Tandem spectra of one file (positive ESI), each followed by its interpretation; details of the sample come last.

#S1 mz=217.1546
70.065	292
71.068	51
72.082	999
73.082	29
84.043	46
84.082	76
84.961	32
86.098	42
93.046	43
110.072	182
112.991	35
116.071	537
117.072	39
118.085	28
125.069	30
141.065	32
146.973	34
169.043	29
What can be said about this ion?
C10H21N2O3+; most likely C10H20N2O3 as [M+H]+. No structure assigned. Class: Carboxylic acids and derivatives. A better scan would help confirm this. Confidence 0.91. RT = 35 s.
Peak formulas, by exact mass: 70.065 = C4H8N+; 72.082 = C4H10N+; 93.046 = C5H5N2+; 116.071 = C5H10NO2+

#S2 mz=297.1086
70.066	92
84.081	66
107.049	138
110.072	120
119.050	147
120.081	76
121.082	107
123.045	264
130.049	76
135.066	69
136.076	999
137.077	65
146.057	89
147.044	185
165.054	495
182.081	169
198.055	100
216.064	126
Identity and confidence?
[M+H]+ of C13H16N2O6; a weak lead is Aspartyltyrosine, NC(CC(=O)O)C(=O)NC(Cc1ccc(O)cc1)C(=O)O or something close to it. Class: Carboxylic acids and derivatives. Confidence 0.68. RT = 36 s.
Structure candidates for C13H16N2O6 [M+H]+, most likely first: Aspartyltyrosine, NC(CC(=O)O)C(=O)NC(Cc1ccc(O)cc1)C(=O)O 0.68; NC(CC(=O)NC(Cc1ccc(O)cc1)C(=O)O)C(=O)O 0.03; not listed 0.29
Peak formulas, by exact mass: 70.066 = C4H8N+; 84.081 = C5H10N+; 107.049 = C7H7O+; 119.050 = C8H7O+; 120.081 = C8H10N+; 123.045 = C7H7O2+; 136.076 = C8H10NO+; 147.044 = C9H7O2+; 165.054 = C9H9O3+; 182.081 = C9H12NO3+; 198.055 = C12H8NO2+ (loss of CH9NO4); 216.064 = C9H12O6+•

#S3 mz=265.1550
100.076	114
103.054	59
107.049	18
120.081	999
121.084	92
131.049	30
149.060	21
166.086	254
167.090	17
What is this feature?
[M+H]+ of C14H20N2O3; a weak lead is 2-(5-aminopentanoylamino)-3-phenylpropanoic acid, NCCCCC(=O)NC(Cc1ccccc1)C(=O)O or something close to it. Class: Carboxylic acids and derivatives. Confidence 0.52. RT = 42 s.
Structure candidates for C14H20N2O3 [M+H]+, most likely first: 2-(5-aminopentanoylamino)-3-phenylpropanoic acid, NCCCCC(=O)NC(Cc1ccccc1)C(=O)O 0.24; 2-(4-aminopentanoylamino)-3-phenylpropanoic acid, CC(N)CCC(=O)NC(Cc1ccccc1)C(=O)O 0.11; 2-[(4-amino-2-methylbutanoyl)amino]-3-phenylpropanoic acid, CC(CCN)C(=O)NC(Cc1ccccc1)C(=O)O 0.04; not listed 0.61
Peak formulas, by exact mass: 100.076 = C5H10NO+; 103.054 = C8H7+; 120.081 = C8H10N+; 166.086 = C9H12NO2+ (loss of C5H9NO)

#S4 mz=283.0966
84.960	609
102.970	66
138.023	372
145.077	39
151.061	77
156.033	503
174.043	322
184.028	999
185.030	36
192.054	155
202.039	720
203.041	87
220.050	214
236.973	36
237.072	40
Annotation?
Likely calcium adduct ion: CaC11H19N2O4+. Confidence 0.78. RT = 44 s

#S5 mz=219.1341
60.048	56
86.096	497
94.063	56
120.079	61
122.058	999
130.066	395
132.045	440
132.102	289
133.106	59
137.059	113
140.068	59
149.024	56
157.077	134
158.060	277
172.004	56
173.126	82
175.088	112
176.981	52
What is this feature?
C9H19N2O4+; most likely C9H18N2O4 as [M+H]+. No structure assigned. Class: Carboxylic acids and derivatives. A better scan would help confirm this. Confidence 0.93. RT = 44 s.
Peak formulas, by exact mass: 86.096 = C5H12N+; 130.066 = C9H8N+ (loss of H11NO4); 132.102 = C6H14NO2+ (loss of C3H5NO2)

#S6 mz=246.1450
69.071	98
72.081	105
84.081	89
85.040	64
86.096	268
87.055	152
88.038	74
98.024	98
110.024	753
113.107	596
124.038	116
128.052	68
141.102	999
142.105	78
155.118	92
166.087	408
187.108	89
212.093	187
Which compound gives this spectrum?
[M+H]+ of C10H19N3O4; a weak lead is Asn-Leu, CC(C)CC(NC(=O)C(N)CC(N)=O)C(=O)O or something close to it. Class: Carboxylic acids and derivatives. Confidence 0.63. RT = 48 s.
Structure candidates for C10H19N3O4 [M+H]+, most likely first: Asn-Leu, CC(C)CC(NC(=O)C(N)CC(N)=O)C(=O)O 0.63; Asparaginyl-Isoleucine, CCC(C)C(NC(=O)C(N)CC(N)=O)C(=O)O 0.04; not listed 0.33
Peak formulas, by exact mass: 72.081 = C4H10N+; 84.081 = C5H10N+; 85.040 = C3H5N2O+; 86.096 = C5H12N+; 87.055 = C3H7N2O+; 98.024 = C4H4NO2+; 110.024 = C5H4NO2+; 113.107 = C6H13N2+; 124.038 = C6H6NO2+; 141.102 = C7H13N2O+; 155.118 = C8H15N2O+ (loss of C2H5NO3); 166.087 = C9H12NO2+ (loss of CH8N2O2); 187.108 = C8H15N2O3+ (loss of C2H5NO)

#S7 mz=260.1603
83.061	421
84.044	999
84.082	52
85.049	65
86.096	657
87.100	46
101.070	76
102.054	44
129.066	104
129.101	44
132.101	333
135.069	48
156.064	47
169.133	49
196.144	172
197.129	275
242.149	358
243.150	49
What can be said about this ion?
[M+H]+ of C11H21N3O4; a weak lead is Gln-Leu, CC(C)CC(NC(=O)C(N)CCC(N)=O)C(=O)O or something close to it. Class: Carboxylic acids and derivatives. Confidence 0.54. RT = 51 s.
Structure candidates for C11H21N3O4 [M+H]+, most likely first: Gln-Leu, CC(C)CC(NC(=O)C(N)CCC(N)=O)C(=O)O 0.54; Gln-Ile, CCC(C)C(NC(=O)C(N)CCC(N)=O)C(=O)O 0.05; not listed 0.41
Peak formulas, by exact mass: 83.061 = C4H7N2+; 84.044 = C4H6NO+; 86.096 = C5H12N+; 102.054 = C4H8NO2+; 129.066 = C5H9N2O2+; 132.101 = C6H14NO2+; 169.133 = C9H17N2O+ (loss of C2H5NO3); 196.144 = C10H18N3O+ (loss of CH2O2 + H2O); 197.129 = C10H17N2O2+ (loss of CH5NO2); 242.149 = C11H20N3O3+ (loss of H2O)

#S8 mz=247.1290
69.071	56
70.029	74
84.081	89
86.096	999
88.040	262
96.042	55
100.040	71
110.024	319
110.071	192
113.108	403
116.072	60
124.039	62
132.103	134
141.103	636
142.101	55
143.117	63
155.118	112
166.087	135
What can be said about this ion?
[M+H]+ of C10H18N2O5; a weak lead is aspartylleucine, CC(C)CC(NC(=O)C(N)CC(=O)O)C(=O)O or something close to it. Class: Carboxylic acids and derivatives. Confidence 0.60. RT = 58 s.
Structure candidates for C10H18N2O5 [M+H]+, most likely first: aspartylleucine, CC(C)CC(NC(=O)C(N)CC(=O)O)C(=O)O 0.60; Asp-Ile, CCC(C)C(NC(=O)C(N)CC(=O)O)C(=O)O 0.08; not listed 0.32
Peak formulas, by exact mass: 69.071 = C5H9+; 70.029 = C3H4NO+; 84.081 = C5H10N+; 86.096 = C5H12N+; 88.040 = C3H6NO2+; 100.040 = C4H6NO2+; 110.024 = C5H4NO2+; 124.039 = C6H6NO2+; 132.103 = C6H14NO2+; 141.103 = C7H13N2O+; 143.117 = C7H15N2O+; 155.118 = C8H15N2O+ (loss of C2H4O4); 166.087 = C9H12NO2+ (loss of CH7NO3)

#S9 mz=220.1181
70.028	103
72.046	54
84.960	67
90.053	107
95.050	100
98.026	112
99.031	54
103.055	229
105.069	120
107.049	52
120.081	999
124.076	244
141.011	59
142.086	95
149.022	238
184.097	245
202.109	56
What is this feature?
[M+H]+ of C9H17NO5, probably pantothenic acid, CC(C)(CO)C(O)C(=O)NCCC(=O)O. Confidence 0.86. RT = 59 s.
Structure candidates for C9H17NO5 [M+H]+, most likely first: pantothenic acid, CC(C)(CO)C(O)C(=O)NCCC(=O)O 0.86; not listed 0.14
Peak formulas, by exact mass: 70.028 = C3H4NO+; 95.050 = C6H7O+; 103.055 = C8H7+; 105.069 = C8H9+; 107.049 = C7H7O+; 120.081 = C8H10N+; 124.076 = C7H10NO+ (loss of C2H8O4); 142.086 = C7H12NO2+ (loss of C2H6O3); 184.097 = C9H14NO3+ (loss of 2 H2O)

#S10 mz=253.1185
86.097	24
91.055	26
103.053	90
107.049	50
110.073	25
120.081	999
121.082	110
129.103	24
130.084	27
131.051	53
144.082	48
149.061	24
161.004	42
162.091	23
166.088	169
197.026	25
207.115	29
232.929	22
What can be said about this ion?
[M+H]+ of C12H16N2O4; a weak lead is Ser-phe, NC(CO)C(=O)NC(Cc1ccccc1)C(=O)O or something close to it. Class: Carboxylic acids and derivatives. Confidence 0.67. RT = 72 s.
Structure candidates for C12H16N2O4 [M+H]+, most likely first: Ser-phe, NC(CO)C(=O)NC(Cc1ccccc1)C(=O)O 0.67; not listed 0.33
Peak formulas, by exact mass: 103.053 = C8H7+; 107.049 = C7H7O+; 120.081 = C8H10N+; 144.082 = C10H10N+

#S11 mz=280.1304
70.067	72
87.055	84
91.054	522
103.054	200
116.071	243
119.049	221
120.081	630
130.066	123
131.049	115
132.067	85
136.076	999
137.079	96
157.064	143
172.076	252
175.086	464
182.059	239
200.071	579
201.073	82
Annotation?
[M+H]+ of C13H17N3O4; a weak lead is asparaginyl-phenylalanine, NC(=O)CC(N)C(=O)NC(Cc1ccccc1)C(=O)O or something close to it. Class: Carboxylic acids and derivatives. Confidence 0.56. RT = 77 s.
Structure candidates for C13H17N3O4 [M+H]+, most likely first: asparaginyl-phenylalanine, NC(=O)CC(N)C(=O)NC(Cc1ccccc1)C(=O)O 0.56; not listed 0.44
Peak formulas, by exact mass: 87.055 = C3H7N2O+; 91.054 = C7H7+; 103.054 = C8H7+; 116.071 = C5H10NO2+; 119.049 = C8H7O+; 120.081 = C8H10N+; 130.066 = C9H8N+; 131.049 = C9H7O+; 136.076 = C8H10NO+; 157.064 = C9H7N3+•; 172.076 = C11H10NO+; 175.086 = C10H11N2O+; 182.059 = C12H8NO+ (loss of CH10N2O3); 200.071 = C12H10NO2+ (loss of CH8N2O2)

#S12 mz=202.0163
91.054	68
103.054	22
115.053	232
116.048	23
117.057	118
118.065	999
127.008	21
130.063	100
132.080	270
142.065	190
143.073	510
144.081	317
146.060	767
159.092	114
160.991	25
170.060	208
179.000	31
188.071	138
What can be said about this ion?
Not annotated. RT = 91 s

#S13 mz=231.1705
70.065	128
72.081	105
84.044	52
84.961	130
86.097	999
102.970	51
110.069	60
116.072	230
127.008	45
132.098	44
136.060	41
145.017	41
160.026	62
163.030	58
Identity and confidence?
C11H23N2O3+; most likely C11H22N2O3 as [M+H]+. No structure assigned. Class: Carboxylic acids and derivatives. A better scan would help confirm this. Confidence 0.92. RT = 99 s.
Peak formulas, by exact mass: 70.065 = C4H8N+; 72.081 = C4H10N+; 84.044 = C4H6NO+; 86.097 = C5H12N+

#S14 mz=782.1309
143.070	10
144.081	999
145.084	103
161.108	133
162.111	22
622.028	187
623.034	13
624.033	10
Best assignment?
Small ions: 161.108 C10H13N2+, 144.081 C10H10N+. RT = 111 s

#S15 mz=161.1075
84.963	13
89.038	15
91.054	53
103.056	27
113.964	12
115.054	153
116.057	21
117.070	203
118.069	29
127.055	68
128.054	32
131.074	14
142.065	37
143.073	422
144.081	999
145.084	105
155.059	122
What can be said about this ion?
[M+H]+ of C10H12N2, probably Tryptamine, NCCc1c[nH]c2ccccc12. Class: Indoles and derivatives. Confidence 0.83. RT = 112 s.
Structure candidates for C10H12N2 [M+H]+, most likely first: Tryptamine, NCCc1c[nH]c2ccccc12 0.83; not listed 0.17
Peak formulas, by exact mass: 91.054 = C7H7+ (loss of C3H6N2); 115.054 = C9H7+ (loss of CH6N2); 117.070 = C9H9+ (loss of CH4N2); 143.073 = C10H9N+•; 144.081 = C10H10N+ (loss of NH3)

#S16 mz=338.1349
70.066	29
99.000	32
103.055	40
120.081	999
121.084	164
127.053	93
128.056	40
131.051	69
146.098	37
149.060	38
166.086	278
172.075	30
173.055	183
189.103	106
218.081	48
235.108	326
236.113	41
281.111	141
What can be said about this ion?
[M+H]+ of C15H19N3O6; a weak lead is Gly-Asp-Phe, NCC(=O)NC(CC(=O)O)C(=O)NC(Cc1ccccc1)C(=O)O or something close to it. Confidence 0.52. RT = 115 s.
Structure candidates for C15H19N3O6 [M+H]+, most likely first: Gly-Asp-Phe, NCC(=O)NC(CC(=O)O)C(=O)NC(Cc1ccccc1)C(=O)O 0.37; not listed 0.63
Peak formulas, by exact mass: 120.081 = C8H10N+; 166.086 = C9H12NO2+; 189.103 = C11H13N2O+; 218.081 = C12H12NO3+; 235.108 = C12H15N2O3+

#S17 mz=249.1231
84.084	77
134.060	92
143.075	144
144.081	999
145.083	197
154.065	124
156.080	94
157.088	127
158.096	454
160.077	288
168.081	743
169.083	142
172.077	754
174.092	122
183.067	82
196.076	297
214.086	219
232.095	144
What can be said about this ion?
Losses from the precursor: H2O + NH3 to 214.086. Small ions: 144.081 C10H10N+. RT = 124 s

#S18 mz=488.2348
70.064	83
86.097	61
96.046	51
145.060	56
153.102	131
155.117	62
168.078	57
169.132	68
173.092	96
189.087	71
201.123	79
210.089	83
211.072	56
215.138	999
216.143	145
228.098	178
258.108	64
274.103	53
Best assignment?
C20H34N5O9+; most likely C20H33N5O9 as [M+H]+. No structure assigned. A better scan would help confirm this. Confidence 0.77. RT = 129 s.
Structure candidates for C20H33N5O9 [M+H]+, most likely first: CC(C)CC(NC(=O)CN)C(=O)N1CC(O)CC1C(=O)NCC(=O)NC(CCC(=O)O)C(=O)O 0.29; CCC(C)C(NC(=O)CN)C(=O)N1CC(O)CC1C(=O)NCC(=O)NC(CCC(=O)O)C(=O)O (in silico) 0.03; not listed 0.68
Peak formulas, by exact mass: 86.097 = C5H12N+; 145.060 = C5H9N2O3+; 153.102 = C8H13N2O+; 173.092 = C7H13N2O3+; 189.087 = C7H13N2O4+; 201.123 = C9H17N2O3+; 211.072 = C9H11N2O4+; 228.098 = C9H14N3O4+; 274.103 = C10H16N3O6+

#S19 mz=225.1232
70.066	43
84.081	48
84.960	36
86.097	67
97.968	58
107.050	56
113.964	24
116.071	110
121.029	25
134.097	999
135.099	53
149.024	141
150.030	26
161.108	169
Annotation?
Ion formula probably C11H17N2O3+. Confidence 0.63. RT = 132 s.
Peak formulas, by exact mass: 70.066 = C4H8N+; 84.081 = C5H10N+; 86.097 = C5H12N+; 107.050 = C7H7O+; 116.071 = C5H10NO2+; 134.097 = C9H12N+ (loss of C2H5NO3); 161.108 = C10H13N2+ (loss of CH2O2 + H2O)

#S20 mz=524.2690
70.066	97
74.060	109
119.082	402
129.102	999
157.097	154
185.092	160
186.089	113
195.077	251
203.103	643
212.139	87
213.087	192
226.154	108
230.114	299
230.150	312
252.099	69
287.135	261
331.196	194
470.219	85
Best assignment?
Small ions: 157.097 C7H13N2O2+, 129.102 C6H13N2O+, 119.082 C4H11N2O2+, 74.060 C3H8NO+, 70.066 C4H8N+. RT = 136 s

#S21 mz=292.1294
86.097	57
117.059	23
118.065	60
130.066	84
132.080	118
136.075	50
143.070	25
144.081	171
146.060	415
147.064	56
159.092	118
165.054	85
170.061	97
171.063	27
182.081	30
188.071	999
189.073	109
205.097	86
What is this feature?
[M+H]+ of C14H17N3O4; a weak lead is NC(CO)C(=O)NC(Cc1c[nH]c2ccccc12)C(=O)O or something close to it. Class: Carboxylic acids and derivatives. Confidence 0.57. RT = 140 s.
Structure candidates for C14H17N3O4 [M+H]+, most likely first: NC(CO)C(=O)NC(Cc1c[nH]c2ccccc12)C(=O)O 0.57; not listed 0.43
Peak formulas, by exact mass: 86.097 = C5H12N+; 118.065 = C8H8N+; 130.066 = C9H8N+; 132.080 = C9H10N+; 136.075 = C8H10NO+; 144.081 = C10H10N+; 146.060 = C9H8NO+; 159.092 = C10H11N2+; 165.054 = C9H9O3+; 188.071 = C11H10NO2+; 205.097 = C11H13N2O2+ (loss of C3H5NO2)

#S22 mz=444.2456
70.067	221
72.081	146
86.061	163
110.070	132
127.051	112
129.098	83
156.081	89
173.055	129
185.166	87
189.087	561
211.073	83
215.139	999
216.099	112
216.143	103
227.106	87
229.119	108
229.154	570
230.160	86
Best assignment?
Ion formula probably C19H34N5O7+. Confidence 0.78. RT = 140 s.
Peak formulas, by exact mass: 72.081 = C4H10N+; 86.061 = C4H8NO+; 127.051 = C5H7N2O2+; 156.081 = C11H10N+; 173.055 = C6H9N2O4+; 189.087 = C7H13N2O4+; 215.139 = C10H19N2O3+; 216.099 = C8H14N3O4+; 229.119 = C10H17N2O4+

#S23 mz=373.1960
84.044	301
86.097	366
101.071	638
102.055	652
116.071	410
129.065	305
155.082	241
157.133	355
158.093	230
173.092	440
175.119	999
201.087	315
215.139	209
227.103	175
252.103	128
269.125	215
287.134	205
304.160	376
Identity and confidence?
Small ions: 173.092 C7H13N2O3+, 158.093 C6H12N3O2+, 157.133 C8H17N2O+, 155.082 C7H11N2O2+, 116.071 C5H10NO2+, 102.055 C4H8NO2+, 101.071 C4H9N2O+, 86.097 C5H12N+, 84.044 C4H6NO+. RT = 143 s

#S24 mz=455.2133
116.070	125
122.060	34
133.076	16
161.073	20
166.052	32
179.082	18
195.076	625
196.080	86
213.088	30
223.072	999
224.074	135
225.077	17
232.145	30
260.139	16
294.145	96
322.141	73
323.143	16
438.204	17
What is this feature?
Ion formula probably C20H31N4O8+. The call may need more than this one scan. Confidence 0.58. RT = 145 s.
Peak formulas, by exact mass: 116.070 = C5H10NO2+; 195.076 = C9H11N2O3+; 223.072 = C10H11N2O4+; 294.145 = C14H20N3O4+; 322.141 = C15H20N3O5+

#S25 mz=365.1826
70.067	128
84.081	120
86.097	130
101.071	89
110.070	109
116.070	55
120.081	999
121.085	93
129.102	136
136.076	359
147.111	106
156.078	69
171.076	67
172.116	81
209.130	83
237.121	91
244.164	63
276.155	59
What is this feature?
Small ions: 136.076 C8H10NO+, 120.081 C8H10N+, 116.070 C5H10NO2+, 101.071 C4H9N2O+, 86.097 C5H12N+, 84.081 C5H10N+. RT = 147 s

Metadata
Organism or sample type: Acinonyx jubatus
MS platform: maXis
Sample metadata: health: healthy; material: feces; treatment: pre-transition diet
Dataset: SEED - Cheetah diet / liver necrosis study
